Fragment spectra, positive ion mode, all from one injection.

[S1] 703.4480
strong (>30%): 495.2621 [C28H41NaO4P+] 551.3270 607.3907 663.4532
medium (5-30%): 158.9435 226.9374 383.1307 439.2021 496.2704 [C28H42NaO4P+•] 552.3317 608.4052 664.4580 701.4107
weak (<5%): 64.9468 90.9515 237.1324
ID: Tentative composition C42H65NaO5P+. Estimated probability 0.87. Eluted at 8.5 min.

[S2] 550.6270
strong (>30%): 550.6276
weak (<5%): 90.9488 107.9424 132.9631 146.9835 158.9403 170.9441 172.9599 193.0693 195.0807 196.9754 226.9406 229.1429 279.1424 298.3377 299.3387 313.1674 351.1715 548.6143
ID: Reads as inorganic or metal-containing ion. A better scan would help confirm this. Estimated probability 0.78. Eluted at 8.7 min.

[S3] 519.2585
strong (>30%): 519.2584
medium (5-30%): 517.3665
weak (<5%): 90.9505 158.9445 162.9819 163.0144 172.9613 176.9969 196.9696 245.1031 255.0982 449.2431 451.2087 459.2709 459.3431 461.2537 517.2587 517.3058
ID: Tentative composition C27H34F3N4O3+. A better scan would help confirm this. Eluted at 8.7 min.

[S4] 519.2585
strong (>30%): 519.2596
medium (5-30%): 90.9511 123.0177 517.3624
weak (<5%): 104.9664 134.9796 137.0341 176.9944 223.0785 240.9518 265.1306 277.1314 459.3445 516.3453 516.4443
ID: The ion is C27H34F3N4O3+. A better scan would help confirm this. Eluted at 8.8 min.

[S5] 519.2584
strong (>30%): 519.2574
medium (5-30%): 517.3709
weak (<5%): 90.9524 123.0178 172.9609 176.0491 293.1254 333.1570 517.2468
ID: The ion is C27H34F3N4O3+. A better scan would help confirm this. Eluted at 8.8 min.

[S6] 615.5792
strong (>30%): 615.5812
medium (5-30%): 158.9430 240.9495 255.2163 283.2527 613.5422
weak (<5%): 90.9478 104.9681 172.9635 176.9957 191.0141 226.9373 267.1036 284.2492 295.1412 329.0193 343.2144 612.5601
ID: Reads as inorganic or metal-containing ion. Estimated probability 0.80. Eluted at 8.9 min.

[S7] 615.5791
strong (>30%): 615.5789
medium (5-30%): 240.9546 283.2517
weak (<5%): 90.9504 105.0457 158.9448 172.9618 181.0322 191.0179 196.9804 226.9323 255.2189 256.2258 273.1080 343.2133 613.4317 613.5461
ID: Tentative composition C38H76N2NaO2+. A better scan would help confirm this. Eluted at 8.9 min.

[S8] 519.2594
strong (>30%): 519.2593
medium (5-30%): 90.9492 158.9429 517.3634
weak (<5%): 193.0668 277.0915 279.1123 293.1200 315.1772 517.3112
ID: Tentative composition C27H34F3N4O3+. A better scan would help confirm this. Eluted at 8.9 min.

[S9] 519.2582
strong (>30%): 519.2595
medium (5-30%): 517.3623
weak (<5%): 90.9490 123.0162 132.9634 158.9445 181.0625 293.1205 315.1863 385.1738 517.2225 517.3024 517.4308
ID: Tentative composition C27H34F3N4O3+. A better scan would help confirm this. Eluted at 8.9 min.

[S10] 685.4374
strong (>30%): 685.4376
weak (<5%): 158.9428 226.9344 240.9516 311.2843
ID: Tentative composition C42H63NaO4P+. This ion alone may not settle the call. Eluted at 8.9 min.

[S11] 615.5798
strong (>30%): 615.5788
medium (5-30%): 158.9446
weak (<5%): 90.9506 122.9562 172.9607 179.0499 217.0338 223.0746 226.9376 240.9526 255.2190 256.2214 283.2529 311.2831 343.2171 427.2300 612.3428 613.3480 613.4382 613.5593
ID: Tentative composition C38H76N2NaO2+. A better scan would help confirm this. Eluted at 8.9 min.

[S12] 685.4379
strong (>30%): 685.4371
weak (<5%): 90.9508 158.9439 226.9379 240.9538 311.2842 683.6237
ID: Tentative composition C42H63NaO4P+. This ion alone may not settle the call. Eluted at 9.0 min.

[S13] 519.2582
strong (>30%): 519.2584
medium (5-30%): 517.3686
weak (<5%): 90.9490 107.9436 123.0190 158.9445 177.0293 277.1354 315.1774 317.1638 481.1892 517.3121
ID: Tentative composition C27H34F3N4O3+. A better scan would help confirm this. Eluted at 9.0 min.

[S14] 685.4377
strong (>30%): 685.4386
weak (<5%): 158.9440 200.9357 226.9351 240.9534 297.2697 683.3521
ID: Tentative composition C42H63NaO4P+. This ion alone may not settle the call. Eluted at 9.0 min.

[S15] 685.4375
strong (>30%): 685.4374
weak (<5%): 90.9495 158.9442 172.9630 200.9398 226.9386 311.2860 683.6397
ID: Tentative composition C42H63NaO4P+. This ion alone may not settle the call. Eluted at 9.1 min.

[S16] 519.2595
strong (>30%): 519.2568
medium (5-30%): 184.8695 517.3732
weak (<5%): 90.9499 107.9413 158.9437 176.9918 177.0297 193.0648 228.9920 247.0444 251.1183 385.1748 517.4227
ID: Tentative composition C26H40NaO9+. A better scan would help confirm this. Eluted at 9.1 min.

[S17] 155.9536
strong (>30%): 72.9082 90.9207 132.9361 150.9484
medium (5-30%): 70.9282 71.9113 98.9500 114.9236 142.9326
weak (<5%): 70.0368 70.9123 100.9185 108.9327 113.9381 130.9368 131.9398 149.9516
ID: Reads as inorganic or metal-containing ion. Estimated probability 0.80. Eluted at 9.5 min.

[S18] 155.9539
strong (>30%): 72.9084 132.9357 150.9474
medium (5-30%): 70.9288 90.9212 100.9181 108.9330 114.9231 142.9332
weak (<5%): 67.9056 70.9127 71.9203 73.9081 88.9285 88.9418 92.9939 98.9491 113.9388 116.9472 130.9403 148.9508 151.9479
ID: Reads as inorganic or metal-containing ion. Estimated probability 0.80. Eluted at 9.5 min.

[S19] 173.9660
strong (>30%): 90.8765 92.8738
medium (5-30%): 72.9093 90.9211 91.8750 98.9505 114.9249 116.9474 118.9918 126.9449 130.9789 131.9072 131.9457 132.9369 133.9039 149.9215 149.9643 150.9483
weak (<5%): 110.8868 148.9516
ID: Reads as inorganic or metal-containing ion. Estimated probability 0.80. Eluted at 9.5 min.

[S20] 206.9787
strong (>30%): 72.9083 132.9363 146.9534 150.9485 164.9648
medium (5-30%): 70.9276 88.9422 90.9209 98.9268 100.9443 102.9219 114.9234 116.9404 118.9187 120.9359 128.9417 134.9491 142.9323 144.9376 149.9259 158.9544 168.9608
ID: Reads as inorganic or metal-containing ion. Estimated probability 0.80. Eluted at 9.5 min.

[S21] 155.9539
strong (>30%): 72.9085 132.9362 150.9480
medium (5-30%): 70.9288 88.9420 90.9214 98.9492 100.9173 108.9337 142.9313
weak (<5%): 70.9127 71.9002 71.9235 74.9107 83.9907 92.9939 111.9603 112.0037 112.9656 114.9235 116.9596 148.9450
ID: Reads as inorganic or metal-containing ion. Estimated probability 0.80. Eluted at 9.5 min.

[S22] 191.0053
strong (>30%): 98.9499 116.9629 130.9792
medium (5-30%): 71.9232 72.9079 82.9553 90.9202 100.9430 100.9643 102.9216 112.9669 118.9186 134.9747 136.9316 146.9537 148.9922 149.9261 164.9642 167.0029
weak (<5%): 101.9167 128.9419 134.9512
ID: Reads as inorganic or metal-containing ion. Estimated probability 0.80. Eluted at 9.5 min.

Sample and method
Organism or sample type: Staphylococcus sp.
Acquired on: impact HD
Run details: setting: human skin isolate; material: culture extract of skin isolate; medium: TSB; extract: SPE HLB, 100% MeOH elution
Study: Human Skin Microbiome Isolates
